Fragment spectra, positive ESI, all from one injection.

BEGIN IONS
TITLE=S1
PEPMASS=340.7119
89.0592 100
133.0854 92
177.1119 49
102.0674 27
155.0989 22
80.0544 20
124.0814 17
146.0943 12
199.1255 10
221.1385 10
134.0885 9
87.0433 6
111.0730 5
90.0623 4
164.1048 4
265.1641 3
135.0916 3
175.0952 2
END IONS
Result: By mass alone: 89.0592 C4H9O2+, 87.0433 C4H7O2+. Often a marker: 89.0592 (polyethylene glycol unit); isomers are possible. Retention 185 s.

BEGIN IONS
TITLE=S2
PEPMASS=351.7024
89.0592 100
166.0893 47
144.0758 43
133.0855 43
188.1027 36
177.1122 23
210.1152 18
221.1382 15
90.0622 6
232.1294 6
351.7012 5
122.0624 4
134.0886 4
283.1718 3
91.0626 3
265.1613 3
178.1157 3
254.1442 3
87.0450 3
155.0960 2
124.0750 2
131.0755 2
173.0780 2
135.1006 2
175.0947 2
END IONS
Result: By mass alone: 144.0758 C5H10N3O2+, 89.0592 C4H9O2+. Often a marker: 89.0592 (polyethylene glycol unit); isomers are possible. Retention 185 s.

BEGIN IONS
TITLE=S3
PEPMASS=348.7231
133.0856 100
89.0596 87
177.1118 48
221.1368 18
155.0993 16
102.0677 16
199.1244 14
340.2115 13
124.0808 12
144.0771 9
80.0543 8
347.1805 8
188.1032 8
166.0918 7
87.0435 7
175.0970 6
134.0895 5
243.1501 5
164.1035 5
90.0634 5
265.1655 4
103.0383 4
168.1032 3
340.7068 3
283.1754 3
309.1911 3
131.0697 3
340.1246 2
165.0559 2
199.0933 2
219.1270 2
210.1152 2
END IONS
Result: By mass alone: 89.0596 C4H9O2+, 87.0435 C4H7O2+. Often a marker: 89.0596 (polyethylene glycol unit); isomers are possible. Retention 187 s.

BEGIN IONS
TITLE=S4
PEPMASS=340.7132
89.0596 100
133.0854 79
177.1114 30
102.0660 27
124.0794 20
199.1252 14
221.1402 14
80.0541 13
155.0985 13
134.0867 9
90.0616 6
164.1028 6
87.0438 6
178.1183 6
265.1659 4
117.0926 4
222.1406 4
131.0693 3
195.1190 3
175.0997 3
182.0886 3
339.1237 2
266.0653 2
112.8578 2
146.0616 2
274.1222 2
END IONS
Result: By mass alone: 89.0596 C4H9O2+, 87.0438 C4H7O2+. Often a marker: 89.0596 (polyethylene glycol unit); isomers are possible. Retention 187 s.

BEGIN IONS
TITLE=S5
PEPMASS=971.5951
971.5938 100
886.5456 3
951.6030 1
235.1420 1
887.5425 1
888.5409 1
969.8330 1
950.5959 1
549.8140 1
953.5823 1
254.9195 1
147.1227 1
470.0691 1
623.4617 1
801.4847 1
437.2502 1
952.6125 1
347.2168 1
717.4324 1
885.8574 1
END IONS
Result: Mass differences fit H2O to 953.5823. By mass alone: 147.1227 C5H15N4O+. Retention 188 s.

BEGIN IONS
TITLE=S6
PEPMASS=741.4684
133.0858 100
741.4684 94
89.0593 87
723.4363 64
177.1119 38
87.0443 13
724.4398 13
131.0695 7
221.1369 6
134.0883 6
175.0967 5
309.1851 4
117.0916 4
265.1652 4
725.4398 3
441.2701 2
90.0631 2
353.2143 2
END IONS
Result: By mass alone: 89.0593 C4H9O2+, 87.0443 C4H7O2+. Often a marker: 89.0593 (polyethylene glycol unit); isomers are possible. Formula candidates: C42H65N2O9+ (score 0.26, explains 90%). Retention 189 s.

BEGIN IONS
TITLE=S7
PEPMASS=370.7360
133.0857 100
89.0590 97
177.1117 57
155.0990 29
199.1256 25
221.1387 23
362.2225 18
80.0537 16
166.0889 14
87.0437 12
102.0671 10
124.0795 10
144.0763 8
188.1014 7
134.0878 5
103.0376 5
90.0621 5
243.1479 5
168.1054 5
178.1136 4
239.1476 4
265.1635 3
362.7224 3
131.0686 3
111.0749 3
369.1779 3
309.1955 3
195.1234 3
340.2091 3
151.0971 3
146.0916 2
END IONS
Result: By mass alone: 89.0590 C4H9O2+, 87.0437 C4H7O2+. Often a marker: 89.0590 (polyethylene glycol unit); isomers are possible. Retention 189 s.

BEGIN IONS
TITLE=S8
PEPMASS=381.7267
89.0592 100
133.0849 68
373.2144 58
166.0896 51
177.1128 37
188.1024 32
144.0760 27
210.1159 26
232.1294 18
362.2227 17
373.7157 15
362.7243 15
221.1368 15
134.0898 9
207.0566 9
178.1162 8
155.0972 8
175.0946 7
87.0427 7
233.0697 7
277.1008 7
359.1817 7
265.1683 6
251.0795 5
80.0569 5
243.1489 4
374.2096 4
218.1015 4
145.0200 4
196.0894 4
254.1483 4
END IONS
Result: By mass alone: 144.0760 C5H10N3O2+, 89.0592 C4H9O2+. Often a marker: 89.0592 (polyethylene glycol unit); isomers are possible. Retention 190 s.

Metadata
Organism: Homo sapiens
MS platform: maXis
Preparation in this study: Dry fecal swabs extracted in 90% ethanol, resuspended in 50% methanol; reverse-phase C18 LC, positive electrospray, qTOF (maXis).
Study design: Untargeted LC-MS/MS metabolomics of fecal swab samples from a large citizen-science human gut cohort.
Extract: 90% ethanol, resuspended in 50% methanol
Clinical group: healthy
Material: feces
Study: AmericanGut3K dataset
Accession: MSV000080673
